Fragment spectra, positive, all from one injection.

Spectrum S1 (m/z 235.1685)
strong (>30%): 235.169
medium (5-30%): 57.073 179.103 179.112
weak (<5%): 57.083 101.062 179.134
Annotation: Best ion formula, uncertain: C15H23O2+. It comes off at 307 s.

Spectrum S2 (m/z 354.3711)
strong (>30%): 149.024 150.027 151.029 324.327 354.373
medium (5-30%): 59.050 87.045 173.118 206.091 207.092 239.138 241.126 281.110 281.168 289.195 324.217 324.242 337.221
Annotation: Low-mass fragments fit 59.050 C3H7O+. No formula scored well. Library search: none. It comes off at 302 s.

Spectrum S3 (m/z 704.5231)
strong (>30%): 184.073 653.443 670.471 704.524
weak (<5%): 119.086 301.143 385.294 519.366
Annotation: Composition C38H75NO8P+; not identified further. A better scan would help confirm this. Much of the strong signal is not assigned to this ion. It comes off at 318 s.

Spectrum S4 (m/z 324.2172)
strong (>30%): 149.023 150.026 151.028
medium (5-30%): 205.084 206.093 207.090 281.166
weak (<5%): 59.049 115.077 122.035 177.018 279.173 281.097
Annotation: Best ion formula, uncertain: C18H30NO4+. Much of the strong signal is not assigned to this ion. It comes off at 302 s.

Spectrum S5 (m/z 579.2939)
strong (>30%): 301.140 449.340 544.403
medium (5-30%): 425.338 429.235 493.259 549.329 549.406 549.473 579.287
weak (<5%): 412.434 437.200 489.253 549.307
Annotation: Best ion formula, uncertain: C32H44NaO8+. It comes off at 301 s.

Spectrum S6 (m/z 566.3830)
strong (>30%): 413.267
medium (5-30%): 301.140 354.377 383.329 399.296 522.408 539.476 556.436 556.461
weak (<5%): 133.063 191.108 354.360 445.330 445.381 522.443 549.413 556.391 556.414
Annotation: Best ion formula, uncertain: C33H53NNaO5+. This ion alone may not settle the call. It comes off at 303 s.

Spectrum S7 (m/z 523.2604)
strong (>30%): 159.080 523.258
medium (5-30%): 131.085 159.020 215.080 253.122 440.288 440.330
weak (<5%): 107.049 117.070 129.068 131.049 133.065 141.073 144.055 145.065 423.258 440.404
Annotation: Low-mass fragments fit 144.055 C8H6N3+, 117.070 C9H9+. No formula scored well. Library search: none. It comes off at 315 s.

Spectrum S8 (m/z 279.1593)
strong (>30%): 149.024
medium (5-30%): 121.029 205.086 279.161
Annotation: Assigned ions: 205.086 C12H13O3+, 149.024 C8H5O3+. [M+H]+ of C16H22O4; a weak lead is Dibutyl phthalate, CCCCOC(=O)c1ccccc1C(=O)OCCCC or something close to it. Class: Benzene and substituted derivatives. It comes off at 320 s.
Structure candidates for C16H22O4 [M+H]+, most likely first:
Octyl hydrogen phthalate, CCCCCCCCOC(=O)c1ccccc1C(=O)O: 0.30
Dibutyl phthalate, CCCCOC(=O)c1ccccc1C(=O)OCCCC: 0.16
Diisobutyl phthalate, CC(C)COC(=O)c1ccccc1C(=O)OCC(C)C: 0.06
Butyl isobutyl phthalate, CCCCOC(=O)c1ccccc1C(=O)OCC(C)C: 0.03
none of these: 0.45

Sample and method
Organism: Mus musculus
Time: 1 year old
Material: retinal tissue
Genotype: Abca1/Abcg1 double knockout, cone specific
Project: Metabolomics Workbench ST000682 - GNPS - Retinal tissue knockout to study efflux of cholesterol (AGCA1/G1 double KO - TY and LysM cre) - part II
Keywords: Metabolomics Workbench, ST000682, MS analysis
